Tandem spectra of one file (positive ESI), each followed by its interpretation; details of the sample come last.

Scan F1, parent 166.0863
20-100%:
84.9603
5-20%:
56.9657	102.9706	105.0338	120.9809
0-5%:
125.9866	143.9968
The ion is C9H12NO2+. Some main peaks are unassigned, so the spectrum may be mixed. Elutes at 10 s.

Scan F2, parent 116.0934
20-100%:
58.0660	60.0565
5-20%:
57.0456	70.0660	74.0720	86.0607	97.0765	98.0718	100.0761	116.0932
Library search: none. Formula: undetermined. Low-mass fragments fit 100.0761 C5H10NO+, 86.0607 C4H8NO+. Elutes at 46 s.

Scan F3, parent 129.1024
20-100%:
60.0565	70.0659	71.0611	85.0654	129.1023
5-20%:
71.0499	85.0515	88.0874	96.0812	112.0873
Best ion formula, uncertain: C6H13N2O+. Elutes at 47 s.
Peaks:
70.0659 C4H8N+ (loss of C2H5NO)
71.0499 C4H7O+ (loss of C2H6N2)
71.0611 C3H7N2+ (loss of C3H6O)
85.0654 C5H9O+ (loss of CH4N2)
129.1023 C6H13N2O+ (precursor)

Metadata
Source given for the study: Water
Preparation in this study: Passive sampler HLB disks freeze-dried, spiked with isotope-labelled standards, extracted with acetone, exchanged to methanol; reversed-phase LC-HRMS, pre-defined or in-house method.
Material: drinking water passive sampler extract
Method: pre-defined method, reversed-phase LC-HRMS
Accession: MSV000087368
